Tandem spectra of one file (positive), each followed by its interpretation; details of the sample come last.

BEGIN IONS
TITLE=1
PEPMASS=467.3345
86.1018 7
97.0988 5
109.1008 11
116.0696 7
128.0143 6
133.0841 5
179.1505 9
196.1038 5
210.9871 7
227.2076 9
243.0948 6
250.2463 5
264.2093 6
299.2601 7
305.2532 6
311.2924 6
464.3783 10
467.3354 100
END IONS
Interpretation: Ion formula probably C25H48NaO6+. This ion alone may not settle the call. tR 8.5 min.

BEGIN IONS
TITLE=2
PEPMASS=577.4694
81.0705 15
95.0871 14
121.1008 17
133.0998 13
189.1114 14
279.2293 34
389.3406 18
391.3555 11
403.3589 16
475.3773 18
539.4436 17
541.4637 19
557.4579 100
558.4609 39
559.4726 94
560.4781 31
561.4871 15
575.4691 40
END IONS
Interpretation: Ion formula probably C32H65O8+. This scan alone may not settle the call. Much of the strong signal is not assigned to this ion. tR 8.5 min.

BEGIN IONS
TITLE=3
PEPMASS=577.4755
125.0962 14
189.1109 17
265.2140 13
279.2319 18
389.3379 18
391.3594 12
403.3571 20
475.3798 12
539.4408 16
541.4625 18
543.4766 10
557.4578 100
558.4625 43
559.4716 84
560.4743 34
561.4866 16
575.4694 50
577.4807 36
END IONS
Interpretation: By mass alone: 125.0962 C8H13O+. No confident formula. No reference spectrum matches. tR 8.5 min.

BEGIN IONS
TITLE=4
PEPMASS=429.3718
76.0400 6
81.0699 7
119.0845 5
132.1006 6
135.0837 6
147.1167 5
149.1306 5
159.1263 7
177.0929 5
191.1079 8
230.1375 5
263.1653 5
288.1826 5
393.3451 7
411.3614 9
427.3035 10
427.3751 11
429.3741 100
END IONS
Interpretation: Ion formula probably C29H49O2+. tR 8.5 min.

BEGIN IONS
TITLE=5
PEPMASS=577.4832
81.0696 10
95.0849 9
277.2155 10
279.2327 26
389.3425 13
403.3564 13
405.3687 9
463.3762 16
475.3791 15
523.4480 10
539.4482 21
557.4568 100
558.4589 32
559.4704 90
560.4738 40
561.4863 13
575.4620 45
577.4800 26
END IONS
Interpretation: Composition C36H65O5+; not identified further. This scan alone may not settle the call. tR 8.6 min.

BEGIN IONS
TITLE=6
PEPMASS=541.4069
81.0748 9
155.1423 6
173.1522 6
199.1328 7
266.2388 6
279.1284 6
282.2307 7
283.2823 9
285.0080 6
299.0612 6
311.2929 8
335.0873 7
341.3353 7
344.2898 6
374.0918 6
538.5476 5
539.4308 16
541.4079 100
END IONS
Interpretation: Ion formula probably C29H58NaO7+. This ion alone may not settle the call. tR 8.6 min.

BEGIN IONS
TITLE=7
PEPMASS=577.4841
123.1168 17 C9H15+
265.2150 14 C17H29O2+
279.2335 23
391.3556 20 C26H47O2+
403.3549 15 C27H47O2+
463.3760 14 C29H51O4+
475.3755 16 C30H51O4+
477.3950 10 C30H53O4+
539.4473 16
541.4575 15 C36H61O3+ (2 H2O lost)
543.4753 9
557.4576 100
558.4626 41
559.4727 100 C36H63O4+ (H2O lost)
560.4749 56
561.4856 25
575.4677 33
577.4805 38 C36H65O5+ precursor
END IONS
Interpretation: Composition C36H65O5+; not identified further. This scan alone may not settle the call. Estimated probability 0.94. tR 8.6 min.

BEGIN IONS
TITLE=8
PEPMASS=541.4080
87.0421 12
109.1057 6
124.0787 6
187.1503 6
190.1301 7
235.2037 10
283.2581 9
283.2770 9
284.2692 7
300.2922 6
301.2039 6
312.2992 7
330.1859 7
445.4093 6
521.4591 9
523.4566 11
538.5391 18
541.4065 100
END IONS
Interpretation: Ion formula probably C29H58NaO7+. This ion alone may not settle the call. tR 8.6 min.

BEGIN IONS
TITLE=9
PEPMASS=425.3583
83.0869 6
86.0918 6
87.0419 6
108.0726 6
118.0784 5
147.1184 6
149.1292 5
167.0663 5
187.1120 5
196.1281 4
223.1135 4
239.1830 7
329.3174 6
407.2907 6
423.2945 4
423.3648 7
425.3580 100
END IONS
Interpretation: Ion formula probably C24H50NaO4+. This ion alone may not settle the call. tR 8.6 min.

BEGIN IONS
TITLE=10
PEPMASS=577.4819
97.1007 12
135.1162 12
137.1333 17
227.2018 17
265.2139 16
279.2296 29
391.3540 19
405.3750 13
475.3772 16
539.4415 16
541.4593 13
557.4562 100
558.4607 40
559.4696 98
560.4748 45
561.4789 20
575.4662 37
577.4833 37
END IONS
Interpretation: Composition C36H65O5+; not identified further. This scan alone may not settle the call. tR 8.6 min.

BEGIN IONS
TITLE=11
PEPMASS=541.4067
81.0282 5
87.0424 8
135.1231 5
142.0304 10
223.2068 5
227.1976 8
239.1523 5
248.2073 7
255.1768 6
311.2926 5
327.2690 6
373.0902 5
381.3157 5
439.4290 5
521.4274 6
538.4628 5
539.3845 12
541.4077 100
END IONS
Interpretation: Ion formula probably C29H58NaO7+. This ion alone may not settle the call. tR 8.6 min.

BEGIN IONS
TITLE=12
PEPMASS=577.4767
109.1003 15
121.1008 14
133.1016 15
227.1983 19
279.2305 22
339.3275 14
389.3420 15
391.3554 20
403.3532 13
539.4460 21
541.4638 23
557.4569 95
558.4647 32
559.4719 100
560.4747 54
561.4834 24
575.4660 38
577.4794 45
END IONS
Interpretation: By mass alone: 133.1016 C10H13+, 121.1008 C9H13+, 109.1003 C8H13+. No confident formula. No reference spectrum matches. tR 8.6 min.

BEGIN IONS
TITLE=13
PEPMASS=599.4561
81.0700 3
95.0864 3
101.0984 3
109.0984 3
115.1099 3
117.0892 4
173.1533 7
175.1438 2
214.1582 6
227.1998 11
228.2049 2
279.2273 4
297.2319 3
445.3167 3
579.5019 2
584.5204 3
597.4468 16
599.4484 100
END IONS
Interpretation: Ion formula probably C30H64NO10+. The selected precursor is its M+1 isotope peak. tR 8.6 min.

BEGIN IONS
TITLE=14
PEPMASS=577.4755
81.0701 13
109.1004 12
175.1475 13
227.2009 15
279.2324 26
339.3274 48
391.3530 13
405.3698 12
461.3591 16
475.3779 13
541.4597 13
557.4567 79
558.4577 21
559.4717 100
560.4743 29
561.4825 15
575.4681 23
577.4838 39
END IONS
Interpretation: By mass alone: 109.1004 C8H13+, 81.0701 C6H9+. No confident formula. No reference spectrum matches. tR 8.6 min.

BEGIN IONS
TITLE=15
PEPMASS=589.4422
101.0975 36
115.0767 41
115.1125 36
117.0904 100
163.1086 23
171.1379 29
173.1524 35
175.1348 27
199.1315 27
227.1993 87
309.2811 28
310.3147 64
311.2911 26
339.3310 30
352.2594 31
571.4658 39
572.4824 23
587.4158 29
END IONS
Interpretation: Ion formula probably C36H61O6+. This scan alone may not settle the call. tR 8.6 min.

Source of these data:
Source: Homo sapiens
MS platform: maXis impact HD
Preparation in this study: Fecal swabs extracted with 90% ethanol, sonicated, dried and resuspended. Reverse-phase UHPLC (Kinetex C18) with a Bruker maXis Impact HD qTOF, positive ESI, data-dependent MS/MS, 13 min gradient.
Material: stool (fecal swab)
Method: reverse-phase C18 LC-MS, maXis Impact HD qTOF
Extract: 90% ethanol-water
Dataset: American Gut Phase 1 - Metabolomics
Accession: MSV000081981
